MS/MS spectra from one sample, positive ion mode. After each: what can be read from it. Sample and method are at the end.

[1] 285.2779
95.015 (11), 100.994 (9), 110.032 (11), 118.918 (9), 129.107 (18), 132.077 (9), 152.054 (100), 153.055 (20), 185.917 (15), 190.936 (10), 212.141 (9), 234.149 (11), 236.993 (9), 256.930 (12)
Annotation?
Best ion formula, uncertain: C18H37O2+. Some main peaks are unassigned, so the spectrum may be mixed. It comes off at 28 s.

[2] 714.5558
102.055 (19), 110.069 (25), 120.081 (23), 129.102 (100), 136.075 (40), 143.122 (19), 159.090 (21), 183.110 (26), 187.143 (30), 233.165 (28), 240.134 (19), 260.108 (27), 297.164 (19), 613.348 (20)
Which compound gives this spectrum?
Fragments with one fitting formula: 120.081 C8H10N+, 102.055 C4H8NO2+. Possible markers: 120.081 (phenylalanine immonium). It comes off at 328 s.

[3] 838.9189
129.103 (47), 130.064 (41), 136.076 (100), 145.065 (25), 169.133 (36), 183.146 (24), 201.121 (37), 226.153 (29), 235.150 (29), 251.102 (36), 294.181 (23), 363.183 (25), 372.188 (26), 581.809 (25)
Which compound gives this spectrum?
Fragments with one fitting formula: 136.076 C8H10NO+, 129.103 C6H13N2O+. Possible markers: 136.076 (tyrosine immonium). It comes off at 334 s.

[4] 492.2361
105.000 (37, C3H5O2S+), 116.017 (26, C4H6NOS+), 129.065 (23, C5H9N2O2+), 130.031 (76, C5H8NOS+), 130.052 (25), 144.010 (72), 148.043 (67, C5H10NO2S+), 158.028 (21, C2H8NO7+), 214.054 (26), 216.032 (100, C8H10NO4S+), 234.042 (83, C8H12NO5S+), 260.169 (46, C13H26NO2S+), 363.193 (39, C16H31N2O5S+ (C5H7NO3 lost)), 417.203 (24, C19H33N2O6S+ (C2H5NO2 lost))
Identity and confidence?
Likely formula C21H37N3O8S ([M+H]+, ion C21H38N3O8S+). Likely class: Carboxylic acids and derivatives. It comes off at 365 s.
Ranked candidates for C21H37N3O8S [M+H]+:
  CCCCCCCCOC(=O)CCSCC(NC(=O)CCC(N)C(=O)O)C(=O)NCC(=O)O (in silico) 11%
  CCCCC(CC)COC(=O)CCSCC(NC(=O)CCC(N)C(=O)O)C(=O)NCC(=O)O (in silico) 6%
  something else 83%

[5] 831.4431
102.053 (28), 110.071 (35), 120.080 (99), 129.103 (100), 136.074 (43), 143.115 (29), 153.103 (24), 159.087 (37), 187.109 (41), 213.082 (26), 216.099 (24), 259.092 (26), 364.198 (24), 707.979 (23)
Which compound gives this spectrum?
Fragments with one fitting formula: 153.103 C8H13N2O+, 129.103 C6H13N2O+, 120.080 C8H10N+. Possible markers: 120.080 (phenylalanine immonium). It comes off at 400 s.

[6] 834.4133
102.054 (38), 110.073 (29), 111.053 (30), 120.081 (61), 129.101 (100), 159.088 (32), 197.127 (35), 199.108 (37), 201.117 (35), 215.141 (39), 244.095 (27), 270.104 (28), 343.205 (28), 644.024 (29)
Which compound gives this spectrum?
Fragments with one fitting formula: 120.081 C8H10N+, 102.054 C4H8NO2+. Possible markers: 120.081 (phenylalanine immonium). It comes off at 412 s.

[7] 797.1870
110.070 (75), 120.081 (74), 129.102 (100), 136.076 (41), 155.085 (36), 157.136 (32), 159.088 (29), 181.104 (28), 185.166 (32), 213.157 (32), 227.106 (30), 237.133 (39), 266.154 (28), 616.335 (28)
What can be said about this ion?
Fragments with one fitting formula: 155.085 C12H11+, 136.076 C8H10NO+, 120.081 C8H10N+. Possible markers: 136.076 (tyrosine immonium), 120.081 (phenylalanine immonium). It comes off at 418 s.

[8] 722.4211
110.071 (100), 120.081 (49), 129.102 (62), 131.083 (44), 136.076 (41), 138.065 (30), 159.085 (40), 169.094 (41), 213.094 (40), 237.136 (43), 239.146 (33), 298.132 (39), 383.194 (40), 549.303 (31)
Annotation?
Fragments with one fitting formula: 136.076 C8H10NO+, 120.081 C8H10N+. Possible markers: 136.076 (tyrosine immonium), 120.081 (phenylalanine immonium). It comes off at 424 s.

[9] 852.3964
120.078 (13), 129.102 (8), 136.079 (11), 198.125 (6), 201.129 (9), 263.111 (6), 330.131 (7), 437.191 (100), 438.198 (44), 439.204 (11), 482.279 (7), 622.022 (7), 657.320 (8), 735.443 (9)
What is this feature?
Best ion formula, uncertain: C48H60NaO12+. What was isolated is the M+1 isotope of that ion. It comes off at 465 s.

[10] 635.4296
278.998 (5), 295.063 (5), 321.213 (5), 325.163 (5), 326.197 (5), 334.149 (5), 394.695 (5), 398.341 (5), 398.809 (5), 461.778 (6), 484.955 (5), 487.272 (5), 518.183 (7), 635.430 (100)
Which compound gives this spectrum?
Best ion formula, uncertain: C31H64NaO11+. This ion alone may not settle the call. It comes off at 538 s.

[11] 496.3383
74.061 (2), 104.108 (18), 124.999 (7, C2H6O4P+), 163.013 (3), 166.062 (3), 167.980 (3), 184.073 (100, C5H15NO4P+), 185.075 (6), 258.110 (4), 313.270 (5, C19H37O3+ (C5H14NO4P lost)), 314.285 (4), 346.663 (2), 478.322 (4), 496.340 (18, precursor)
What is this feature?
The ion is C24H51NO7P+. Likely class: Glycerophospholipids. A better scan would help confirm this. It comes off at 551 s.

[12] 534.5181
83.088 (5), 109.986 (4), 121.136 (4), 165.169 (5), 169.030 (5), 262.879 (4), 264.266 (16, C18H34N+), 281.296 (16), 282.278 (100, C18H36NO+), 283.287 (10), 299.303 (33), 310.306 (6), 406.790 (5), 519.530 (4)
Best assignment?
Best ion formula, uncertain: C35H68NO2+. A better scan would help confirm this. It comes off at 836 s.

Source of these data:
Source: Homo sapiens
Acquired on: maXis
Study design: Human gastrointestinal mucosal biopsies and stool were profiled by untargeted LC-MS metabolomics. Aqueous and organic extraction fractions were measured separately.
Method: aqueous extract, maXis
Material: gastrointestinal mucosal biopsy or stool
Dataset: Human dataset
Keywords: Human, Gastrointestinal tract
MassIVE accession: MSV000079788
